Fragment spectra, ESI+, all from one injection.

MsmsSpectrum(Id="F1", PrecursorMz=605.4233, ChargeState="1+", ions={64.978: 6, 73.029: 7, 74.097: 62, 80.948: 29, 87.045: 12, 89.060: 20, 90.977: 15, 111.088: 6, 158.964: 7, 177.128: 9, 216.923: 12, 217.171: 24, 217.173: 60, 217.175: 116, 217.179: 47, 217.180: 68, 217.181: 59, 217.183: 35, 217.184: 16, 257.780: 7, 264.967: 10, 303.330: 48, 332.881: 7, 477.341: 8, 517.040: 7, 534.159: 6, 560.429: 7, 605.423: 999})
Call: The ion is C30H62NaO10+. This ion alone may not settle the call. Elutes at 33.1 min.

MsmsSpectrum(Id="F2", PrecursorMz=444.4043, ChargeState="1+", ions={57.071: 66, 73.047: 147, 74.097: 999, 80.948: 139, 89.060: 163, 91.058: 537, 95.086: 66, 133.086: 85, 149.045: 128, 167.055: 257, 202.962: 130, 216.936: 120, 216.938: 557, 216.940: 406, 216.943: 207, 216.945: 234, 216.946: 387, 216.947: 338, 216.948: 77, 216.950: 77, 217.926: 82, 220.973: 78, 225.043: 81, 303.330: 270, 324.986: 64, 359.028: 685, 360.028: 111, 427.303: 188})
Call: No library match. No confident formula. Low-mass fragments fit 149.045 C5H9O5+, 133.086 C6H13O3+, 95.086 C7H11+, 89.060 C4H9O2+. Possible markers: 89.060 (polyethylene glycol unit). Elutes at 33.2 min.

MsmsSpectrum(Id="F3", PrecursorMz=612.5042, ChargeState="1+", ions={57.071: (49, "C4H9+"), 71.086: (52, "C5H11+"), 74.097: 999, 89.060: 158, 91.058: 47, 133.086: 76})
Call: Tentative composition C32H70NO9+. Class: Organooxygen compounds. Estimated probability 0.85. Elutes at 33.2 min.

MsmsSpectrum(Id="F4", PrecursorMz=338.3415, ChargeState="1+", ions={55.055: (140, "C4H7+"), 57.071: (590, "C4H9+"), 67.055: (235, "C5H7+"), 69.071: (724, "C5H9+"), 71.086: (560, "C5H11+"), 81.070: (541, "C6H9+"), 83.086: (999, "C6H11+"), 85.102: (284, "C6H13+"), 93.037: 237, 95.086: (610, "C7H11+"), 97.065: (196, "C6H9O+"), 97.102: (898, "C7H13+"), 100.076: (303, "C5H10NO+"), 107.086: (186, "C8H11+"), 109.102: (406, "C8H13+"), 111.081: (203, "C7H11O+"), 111.117: (404, "C8H15+"), 114.092: (314, "C6H12NO+"), 121.101: (330, "C9H13+"), 123.117: (221, "C9H15+"), 125.096: (168, "C8H13O+"), 128.107: (153, "C7H14NO+"), 135.117: (444, "C10H15+"), 149.133: (318, "C11H17+"), 163.148: (159, "C12H19+"), 303.305: (251, "C22H39+ (H2O + NH3 lost)"), 321.315: (230, "C22H41O+ (NH3 lost)"), 338.342: (565, "C22H44NO+ precursor")})
Call: C22H44NO+; most likely C22H43NO as [M+H]+. No structure assigned. Class: Fatty Acyls. Estimated probability 0.94. Elutes at 33.2 min.

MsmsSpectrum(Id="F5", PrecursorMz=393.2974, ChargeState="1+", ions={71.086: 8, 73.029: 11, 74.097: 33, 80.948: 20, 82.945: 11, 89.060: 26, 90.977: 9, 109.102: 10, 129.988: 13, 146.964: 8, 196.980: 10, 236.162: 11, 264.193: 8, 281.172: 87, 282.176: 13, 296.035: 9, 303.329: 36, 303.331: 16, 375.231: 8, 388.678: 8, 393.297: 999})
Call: C22H42NaO4+; most likely C22H42O4 as [M+Na]+. No structure assigned. Elutes at 33.3 min.

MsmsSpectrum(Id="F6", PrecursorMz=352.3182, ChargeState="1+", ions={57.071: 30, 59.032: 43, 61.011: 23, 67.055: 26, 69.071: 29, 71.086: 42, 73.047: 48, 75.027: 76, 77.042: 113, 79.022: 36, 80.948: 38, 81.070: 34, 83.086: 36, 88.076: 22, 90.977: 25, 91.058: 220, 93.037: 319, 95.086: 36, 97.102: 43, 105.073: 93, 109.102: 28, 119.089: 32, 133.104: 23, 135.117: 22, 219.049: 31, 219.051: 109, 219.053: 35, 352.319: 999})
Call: The ion is C20H43NNaO2+. This ion alone may not settle the call. Elutes at 33.6 min.

MsmsSpectrum(Id="F7", PrecursorMz=338.3414, ChargeState="1+", ions={57.071: (756, "C4H9+"), 67.055: (280, "C5H7+"), 69.071: (769, "C5H9+"), 71.086: (553, "C5H11+"), 81.070: (564, "C6H9+"), 83.086: (999, "C6H11+"), 85.102: (295, "C6H13+"), 86.061: (163, "C4H8NO+"), 95.086: (620, "C7H11+"), 97.065: (203, "C6H9O+"), 97.102: (997, "C7H13+"), 100.076: (316, "C5H10NO+"), 107.086: (245, "C8H11+"), 109.102: (443, "C8H13+"), 111.081: (255, "C7H11O+"), 111.117: (486, "C8H15+"), 114.092: (348, "C6H12NO+"), 121.101: (350, "C9H13+"), 123.117: (273, "C9H15+"), 125.096: (164, "C8H13O+"), 128.107: (184, "C7H14NO+"), 135.117: (413, "C10H15+"), 149.133: (314, "C11H17+"), 163.148: (190, "C12H19+"), 217.745: 165, 303.305: (301, "C22H39+ (H2O + NH3 lost)"), 321.315: (277, "C22H41O+ (NH3 lost)"), 338.342: (538, "C22H44NO+ precursor")})
Call: C22H44NO+; most likely C22H43NO as [M+H]+. No structure assigned. Class: Fatty Acyls. Estimated probability 0.94. Elutes at 33.8 min.

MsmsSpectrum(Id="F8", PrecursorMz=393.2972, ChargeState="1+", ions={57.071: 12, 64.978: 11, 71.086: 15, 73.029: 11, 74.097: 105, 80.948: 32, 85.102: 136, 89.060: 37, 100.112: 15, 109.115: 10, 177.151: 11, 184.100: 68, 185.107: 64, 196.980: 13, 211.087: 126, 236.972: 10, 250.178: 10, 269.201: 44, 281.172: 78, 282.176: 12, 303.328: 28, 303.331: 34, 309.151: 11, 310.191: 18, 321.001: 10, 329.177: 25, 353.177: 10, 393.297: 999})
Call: The ion is C22H42NaO4+. This scan alone may not settle the call. Elutes at 33.8 min.

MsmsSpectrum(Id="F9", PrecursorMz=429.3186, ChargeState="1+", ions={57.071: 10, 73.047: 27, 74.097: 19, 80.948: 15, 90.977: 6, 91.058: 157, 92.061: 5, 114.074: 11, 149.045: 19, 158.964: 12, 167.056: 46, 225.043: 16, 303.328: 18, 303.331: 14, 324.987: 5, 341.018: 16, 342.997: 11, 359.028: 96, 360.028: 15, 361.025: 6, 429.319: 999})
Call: Likely siloxane background ion. Estimated probability 0.95. Elutes at 33.8 min.

MsmsSpectrum(Id="F10", PrecursorMz=526.4312, ChargeState="1+", ions={57.071: (134, "C4H9+"), 71.086: (184, "C5H11+"), 74.097: 194, 80.948: 41, 85.102: (96, "C6H13+"), 87.045: 37, 89.060: 999, 133.086: 608, 177.112: 115, 219.059: 90, 219.061: 145, 303.328: 34, 327.201: (49, "C14H31O8+")})
Call: Tentatively CCCCCCCCCCCCCOCCOCCOCCOCCOCCOCCOCCO or a related isomer (C27H56O8, [M+NH4]+). Class: Organooxygen compounds. Estimated probability 0.52. Elutes at 34.0 min.
Possible structures for C27H56O8 [M+NH4]+ (probability): CCCCCCCCCCCCCOCCOCCOCCOCCOCCOCCOCCO: 0.39; CC(C)CCCCCCCCCCOCCOCCOCCOCCOCCOCCOCCO: 0.04; not listed: 0.57

MsmsSpectrum(Id="F11", PrecursorMz=658.5098, ChargeState="1+", ions={57.071: (223, "C4H9+"), 71.086: (198, "C5H11+"), 73.065: (42, "C4H9O+"), 74.097: 133, 80.948: 31, 85.102: (157, "C6H13+"), 87.045: (98, "C4H7O2+"), 89.060: (999, "C4H9O2+"), 99.117: 34, 103.039: (119, "C4H7O3+"), 133.086: (443, "C6H13O3+"), 138.055: 81, 168.066: 39, 177.112: (107, "C8H17O4+"), 219.066: (45, "C12H11O4+"), 219.068: 171, 219.070: 34, 274.092: 59, 303.329: 61})
Call: Tentatively C13-Alcohol-10-ethoxylate, CCCCCCCCCCCCCOCCOCCOCCOCCOCCOCCOCCOCCOCCOCCO or a related isomer (C33H68O11, [M+NH4]+). Class: Organooxygen compounds. Estimated probability 0.52. Elutes at 34.2 min.
Possible structures for C33H68O11 [M+NH4]+ (probability): C13-Alcohol-10-ethoxylate, CCCCCCCCCCCCCOCCOCCOCCOCCOCCOCCOCCOCCOCCOCCO: 0.20; CC(C)CCCCCCCCCCOCCOCCOCCOCCOCCOCCOCCOCCOCCOCCO: 0.04; not listed: 0.76

MsmsSpectrum(Id="F12", PrecursorMz=526.4312, ChargeState="1+", ions={57.071: (252, "C4H9+"), 59.050: 39, 71.086: (286, "C5H11+"), 73.065: (57, "C4H9O+"), 74.097: 386, 75.100: 34, 80.948: 32, 85.102: (210, "C6H13+"), 87.045: (95, "C4H7O2+"), 89.060: 999, 90.064: 36, 99.117: 32, 103.039: (444, "C4H7O3+"), 103.076: (70, "C5H11O2+"), 131.070: 38, 133.086: 551, 147.065: 38, 177.112: 80, 303.328: 39, 327.201: 39})
Call: Tentative composition C27H60NO8+. Estimated probability 0.62. Elutes at 34.5 min.

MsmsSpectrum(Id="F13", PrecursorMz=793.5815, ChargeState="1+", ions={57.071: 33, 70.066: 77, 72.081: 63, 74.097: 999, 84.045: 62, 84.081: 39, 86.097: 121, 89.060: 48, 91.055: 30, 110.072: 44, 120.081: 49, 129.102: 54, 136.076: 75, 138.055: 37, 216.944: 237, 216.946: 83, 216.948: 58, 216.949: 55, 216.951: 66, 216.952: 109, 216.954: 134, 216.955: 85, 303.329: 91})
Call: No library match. No confident formula. Low-mass fragments fit 136.076 C8H10NO+. Elutes at 34.7 min.

MsmsSpectrum(Id="F14", PrecursorMz=338.3414, ChargeState="1+", ions={55.055: (214, "C4H7+"), 57.071: (864, "C4H9+"), 67.055: (245, "C5H7+"), 69.071: (853, "C5H9+"), 71.086: (651, "C5H11+"), 81.070: (611, "C6H9+"), 83.086: (958, "C6H11+"), 85.102: (374, "C6H13+"), 86.061: (207, "C4H8NO+"), 95.086: (563, "C7H11+"), 97.065: (241, "C6H9O+"), 97.102: (999, "C7H13+"), 100.076: (300, "C5H10NO+"), 109.102: (470, "C8H13+"), 111.081: (245, "C7H11O+"), 111.117: (472, "C8H15+"), 114.092: (340, "C6H12NO+"), 121.101: (364, "C9H13+"), 125.096: (223, "C8H13O+"), 135.117: (392, "C10H15+"), 149.133: (292, "C11H17+"), 163.148: (206, "C12H19+"), 212.972: 219, 217.066: 399, 217.074: 208, 217.076: 236, 303.305: (286, "C22H39+ (H2O + NH3 lost)"), 338.342: (635, "C22H44NO+ precursor")})
Call: A weak lead: FA 22:1 amide, C22H43NO, [M+H]+. Estimated probability 0.57. Elutes at 34.8 min.

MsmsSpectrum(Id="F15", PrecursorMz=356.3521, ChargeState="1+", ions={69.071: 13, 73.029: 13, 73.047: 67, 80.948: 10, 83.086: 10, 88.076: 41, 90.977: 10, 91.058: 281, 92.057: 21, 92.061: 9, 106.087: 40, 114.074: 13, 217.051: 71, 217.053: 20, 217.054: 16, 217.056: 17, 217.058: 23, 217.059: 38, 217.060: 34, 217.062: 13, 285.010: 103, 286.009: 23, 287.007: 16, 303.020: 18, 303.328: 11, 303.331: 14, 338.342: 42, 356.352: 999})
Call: Tentative composition C22H46NO2+. Elutes at 34.8 min.

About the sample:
Organism: Vipera
Acquired on: Q Exactive HF
Preparation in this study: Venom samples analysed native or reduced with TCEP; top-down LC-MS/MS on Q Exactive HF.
Material: venom
Treatment: reduced with TCEP
Data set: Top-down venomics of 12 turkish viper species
